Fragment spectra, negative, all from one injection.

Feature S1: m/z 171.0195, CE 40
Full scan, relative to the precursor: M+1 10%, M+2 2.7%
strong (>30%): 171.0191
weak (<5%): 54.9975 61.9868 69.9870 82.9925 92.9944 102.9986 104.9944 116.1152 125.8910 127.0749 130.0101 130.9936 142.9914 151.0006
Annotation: Ion formula probably C9H3N2O2-. Possibly formed in the source. Elutes at 1 s.

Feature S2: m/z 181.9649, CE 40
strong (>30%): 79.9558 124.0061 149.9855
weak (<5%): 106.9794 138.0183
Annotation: Reads as inorganic or metal-containing ion. (p = 0.65) The spectrum may be mixed. Elutes at 34 s.

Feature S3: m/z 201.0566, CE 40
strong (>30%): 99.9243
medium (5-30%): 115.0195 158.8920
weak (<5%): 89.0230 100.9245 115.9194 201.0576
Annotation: Ion formula probably C12H9O3-. Possibly formed in the source. Much of the strong signal is not assigned to this ion. The spectrum may be mixed. Elutes at 36 s.

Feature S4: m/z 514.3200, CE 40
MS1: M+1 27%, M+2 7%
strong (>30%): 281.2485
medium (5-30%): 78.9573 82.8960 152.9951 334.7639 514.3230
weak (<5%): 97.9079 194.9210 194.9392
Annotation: Tentative formulas, best first: C27H48NO6S-, score 0.10. Elutes at 64 s.

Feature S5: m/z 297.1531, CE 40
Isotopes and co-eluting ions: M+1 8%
strong (>30%): 183.0113 [C8H7O3S-] 297.1528 [precursor]
weak (<5%): 62.9625 68.9941 79.9556 116.9937 170.0038 184.0188 188.9964 190.9925 197.0268 [C9H9O3S-] 216.0097 228.9892 236.9969 256.9842 276.9891
Annotation: C16H25O3S-; most likely C16H26O3S as [M-H]-. No structure assigned. The call may need more than this one scan. (p = 0.70). Elutes at 171 s.

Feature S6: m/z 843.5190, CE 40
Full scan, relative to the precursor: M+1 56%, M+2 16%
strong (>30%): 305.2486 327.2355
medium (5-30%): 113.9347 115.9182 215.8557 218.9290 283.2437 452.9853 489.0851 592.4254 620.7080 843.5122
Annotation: The ion is C48H76O10P-. A better scan would help confirm this. Elutes at 233 s.

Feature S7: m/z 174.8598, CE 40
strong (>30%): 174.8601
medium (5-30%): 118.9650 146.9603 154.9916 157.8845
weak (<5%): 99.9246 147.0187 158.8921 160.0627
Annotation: Reads as inorganic or metal-containing ion. (p = 0.80). Elutes at 314 s.

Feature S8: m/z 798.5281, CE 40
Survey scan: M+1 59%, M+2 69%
strong (>30%): 279.2328 [C18H31O2-] 281.2491 [C18H33O2-]
medium (5-30%): 78.9576 83.0160 112.9312 112.9846 145.8650 264.8439 545.2441 593.6969 602.1996
Annotation: Probably PE 36:4, C41H74NO8P, as [M+CH3COO]-. This ion alone may not settle the call. (p = 0.80). Elutes at 357 s.

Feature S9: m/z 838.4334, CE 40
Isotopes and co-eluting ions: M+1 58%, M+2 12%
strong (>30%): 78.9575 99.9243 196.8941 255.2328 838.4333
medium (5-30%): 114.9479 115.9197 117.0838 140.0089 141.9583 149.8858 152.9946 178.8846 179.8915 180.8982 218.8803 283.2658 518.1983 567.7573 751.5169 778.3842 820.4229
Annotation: Losses from the precursor: H2O to 820.4229. Elutes at 408 s.

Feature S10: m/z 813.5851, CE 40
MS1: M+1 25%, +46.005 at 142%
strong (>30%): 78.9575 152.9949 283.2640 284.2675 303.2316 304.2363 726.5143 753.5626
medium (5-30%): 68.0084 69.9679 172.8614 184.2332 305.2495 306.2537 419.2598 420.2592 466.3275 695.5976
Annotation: The ion is C45H83NO9P-. What was isolated is the M+1 isotope of that ion. Elutes at 450 s.

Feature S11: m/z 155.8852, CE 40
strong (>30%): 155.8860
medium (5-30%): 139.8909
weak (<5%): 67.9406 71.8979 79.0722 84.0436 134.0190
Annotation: Reads as inorganic or metal-containing ion. (p = 0.65). Elutes at 466 s.

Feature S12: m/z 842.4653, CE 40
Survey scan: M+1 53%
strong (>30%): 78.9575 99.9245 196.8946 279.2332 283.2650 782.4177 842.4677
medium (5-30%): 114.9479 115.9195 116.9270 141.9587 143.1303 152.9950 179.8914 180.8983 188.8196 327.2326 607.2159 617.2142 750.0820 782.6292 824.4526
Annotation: Losses from the precursor: H2O to 824.4526. Elutes at 567 s.

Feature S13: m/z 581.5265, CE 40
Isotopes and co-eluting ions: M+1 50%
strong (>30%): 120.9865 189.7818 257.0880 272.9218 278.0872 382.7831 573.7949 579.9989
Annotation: Reads as inorganic or metal-containing ion. (p = 0.65). Elutes at 572 s.

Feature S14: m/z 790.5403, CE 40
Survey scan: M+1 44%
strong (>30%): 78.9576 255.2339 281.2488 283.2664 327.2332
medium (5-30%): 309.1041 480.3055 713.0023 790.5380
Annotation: The ion is C45H77NO8P-. Elutes at 611 s.

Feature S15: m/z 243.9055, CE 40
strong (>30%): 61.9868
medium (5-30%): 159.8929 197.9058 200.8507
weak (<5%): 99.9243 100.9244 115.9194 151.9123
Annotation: Reads as inorganic or metal-containing ion. (p = 0.80) The spectrum may be mixed. Elutes at 742 s.

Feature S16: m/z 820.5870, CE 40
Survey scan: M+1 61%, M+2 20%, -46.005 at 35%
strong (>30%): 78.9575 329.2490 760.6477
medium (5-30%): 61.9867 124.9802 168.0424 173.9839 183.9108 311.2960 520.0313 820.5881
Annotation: The ion is C47H83NO8P-. Much of the strong signal is not assigned to this ion. Elutes at 788 s.

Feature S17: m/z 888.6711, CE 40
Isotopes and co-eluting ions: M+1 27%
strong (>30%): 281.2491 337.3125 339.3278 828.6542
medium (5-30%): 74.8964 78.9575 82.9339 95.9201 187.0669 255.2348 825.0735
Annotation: C49H95NO10P-; most likely C48H94NO8P as [M+HCOO]-. No structure assigned. Elutes at 835 s.

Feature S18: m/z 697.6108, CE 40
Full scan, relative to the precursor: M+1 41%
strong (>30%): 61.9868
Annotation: Ion formula probably C41H81N2O6-. This ion alone may not settle the call. Much of the strong signal is not assigned to this ion. Elutes at 856 s.

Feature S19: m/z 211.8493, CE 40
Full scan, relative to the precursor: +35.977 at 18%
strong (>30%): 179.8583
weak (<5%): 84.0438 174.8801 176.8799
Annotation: Reads as inorganic or metal-containing ion. (p = 0.80). Elutes at 885 s.

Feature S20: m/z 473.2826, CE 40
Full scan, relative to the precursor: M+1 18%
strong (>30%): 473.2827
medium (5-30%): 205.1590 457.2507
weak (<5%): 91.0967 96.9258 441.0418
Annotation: Tentative formulas, best first: C28H42O4P-, score 0.68. Top candidate: [M-H]- of C28H43O4P. Under C28H42O4P-: peaks explained: 457.2507 C27H38O4P-, 205.1590 C14H21O-. Elutes at 902 s.

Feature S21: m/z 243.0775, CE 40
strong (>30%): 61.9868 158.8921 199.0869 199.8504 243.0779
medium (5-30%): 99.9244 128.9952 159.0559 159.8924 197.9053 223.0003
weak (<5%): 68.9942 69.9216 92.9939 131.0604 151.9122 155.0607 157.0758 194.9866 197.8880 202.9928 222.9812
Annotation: Losses from the precursor: CO2 to 199.0869. The spectrum may be mixed. Elutes at 987 s.

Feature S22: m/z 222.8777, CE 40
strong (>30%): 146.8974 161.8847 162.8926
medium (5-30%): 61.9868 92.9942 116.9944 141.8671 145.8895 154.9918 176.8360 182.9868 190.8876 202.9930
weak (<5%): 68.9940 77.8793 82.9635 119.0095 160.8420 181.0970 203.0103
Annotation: Reads as inorganic or metal-containing ion. (p = 0.80). Elutes at 1019 s.

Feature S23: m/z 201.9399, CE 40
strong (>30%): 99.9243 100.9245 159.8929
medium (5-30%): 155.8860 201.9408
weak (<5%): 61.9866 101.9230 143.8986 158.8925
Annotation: Reads as inorganic or metal-containing ion. (p = 0.80) The spectrum may be mixed. Elutes at 1178 s.

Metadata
Source: Mus musculus
Instrument: Thermo Q Exactive Plus Orbitrap
Sample: material: heart; genotype: Fgf21 floxed control (wild type); time: 8 weeks post-surgery; method: negative ion mode, reversed phase C18; treatment: transverse aortic constriction; chromatography: Reversed phase; ACQUITY UPLC CSH C18 (100 x 2.1mm,1.7um)
Project: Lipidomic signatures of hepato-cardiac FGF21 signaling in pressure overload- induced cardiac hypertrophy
